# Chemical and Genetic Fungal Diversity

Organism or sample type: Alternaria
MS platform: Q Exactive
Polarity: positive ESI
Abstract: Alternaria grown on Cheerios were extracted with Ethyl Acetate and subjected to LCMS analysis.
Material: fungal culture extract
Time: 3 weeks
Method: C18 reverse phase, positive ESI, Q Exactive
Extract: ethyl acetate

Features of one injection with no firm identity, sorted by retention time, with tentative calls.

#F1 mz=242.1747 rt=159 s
over 25% | 58.065 [C3H8N+] 81.070 [C6H9+] 87.044 [C4H7O2+] 102.091 [C5H12NO+] 123.117 [C9H15+] 171.126 195.091 200.128 [C10H18NO3+ (loss of C3H6)] 225.101 242.176 [precursor]
up to 25% | 144.102 [C7H14NO2+ (loss of C6H10O)] 159.969 165.091 [C10H13O2+ (loss of C3H11NO)] 177.979 182.026 182.118 [C10H16NO2+ (loss of C3H8O)] 202.107 224.072
What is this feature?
Tentative composition C13H24NO3+. This scan alone may not settle the call.

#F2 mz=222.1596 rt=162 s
over 25% | 163.123 [C10H15N2+ (loss of C2H5NO)] 222.161 [precursor]
up to 25% | 147.044 164.126 180.149 204.137 205.085
What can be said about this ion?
Tentative composition C12H20N3O+.

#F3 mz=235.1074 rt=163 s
over 25% | 114.055 [C5H8NO2+] 148.075 [C9H10NO+ (loss of C3H5NO2)]
up to 25% | 72.044 [C3H6NO+] 130.065 [C9H8N+] 149.079 153.066 [C7H9N2O2+ (loss of C5H6O)] 158.060 [C10H8NO+ (loss of C2H7NO2)] 161.096 [C11H13O+ (loss of CH2N2O2)] 165.066 [C8H9N2O2+ (loss of C4H6O)] 175.074 [C11H11O2+ (loss of CH4N2O)] 176.070 [C10H10NO2+ (loss of C2H5NO)] 189.090 191.028 191.069 200.033 207.113 [C11H15N2O2+ (loss of CO)] 217.083 218.079
Annotation?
[M+H]+ of C12H14N2O3; a weak lead is N-[3-(2-formamidophenyl)-3-oxopropyl]acetamide, CC(=O)NCCC(=O)c1ccccc1NC=O or something close to it.
Chance of each structure for C12H14N2O3 [M+H]+: N-[3-(2-formamidophenyl)-3-oxopropyl]acetamide, CC(=O)NCCC(=O)c1ccccc1NC=O, p=38% | none of these, p=62%

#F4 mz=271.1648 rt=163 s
over 25% | 115.086 [C5H11N2O+] 116.107 [C6H14NO+] 123.117 [C9H15+] 180.102 [C10H14NO2+ (loss of C3H9NO2)] 208.097 [C11H14NO3+ (loss of C2H9NO)]
up to 25% | 57.070 [C4H9+] 58.065 [C3H8N+] 70.065 [C4H8N+] 81.070 [C6H9+] 84.081 [C5H10N+] 86.096 [C5H12N+] 87.044 [C4H7O2+] 102.091 [C5H12NO+] 108.044 [C6H6NO+] 128.107 [C7H14NO+] 144.102 [C7H14NO2+] 202.107 [C9H16NO4+ (loss of C4H7N)] 244.096
Which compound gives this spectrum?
Likely formula C13H19NO4 ([M+NH4]+, ion C13H23N2O4+).

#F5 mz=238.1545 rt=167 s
over 25% | 152.107 [C9H14NO+ (loss of C3H6N2O)] 197.128 [C10H17N2O2+ (loss of C2H3N)]
up to 25% | 124.112 140.058 153.138 169.133 [C9H17N2O+ (loss of C3H3NO)] 198.112 198.131
What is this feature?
Tentative composition C12H20N3O2+. Likely class: Carboxylic acids and derivatives.

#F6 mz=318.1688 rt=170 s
over 25% | 156.102 [C8H14NO2+] 188.074 300.159 [C18H22NO3+ (loss of H2O)] 318.170 [precursor]
up to 25% | 86.060 [C4H8NO+] 144.080 [C10H10N+] 146.096 [C10H12N+] 157.105 163.072 172.075 [C11H10NO+] 189.077 195.099 229.100 [C18H13+ (loss of H11NO4)] 272.080 275.106 276.109 282.149 [C18H20NO2+ (loss of 2 H2O)] 301.163
Annotation?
Tentative composition C18H24NO4+.

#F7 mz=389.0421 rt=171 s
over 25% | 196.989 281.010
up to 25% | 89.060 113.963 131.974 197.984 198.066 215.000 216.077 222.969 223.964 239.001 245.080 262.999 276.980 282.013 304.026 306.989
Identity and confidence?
Likely iron adduct ion: FeC16H17N2O6+.

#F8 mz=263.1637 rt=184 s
over 25% | 173.096 [C12H13O+ (loss of C4H10O2)] 217.085 245.080 245.153 [C16H21O2+ (loss of H2O)]
up to 25% | 85.065 [C5H9O+] 102.091 123.117 [C9H15+] 157.101 [C12H13+] 175.111 [C12H15O+ (loss of C4H8O2)] 185.096 [C13H13O+ (loss of C3H10O2)] 185.132 [C14H17+ (loss of C2H6O3)] 189.091 [C12H13O2+ (loss of C4H10O)] 193.138 199.148 [C15H19+ (loss of CH2O2 + H2O)] 203.106 [C13H15O2+ (loss of C3H8O)] 217.158 [C15H21O+ (loss of CH2O2)] 219.100 [C13H15O3+ (loss of C3H8)] 227.143 [C16H19O+ (loss of 2 H2O)]
Which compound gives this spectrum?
Likely formula C16H22O3 ([M+H]+, ion C16H23O3+).
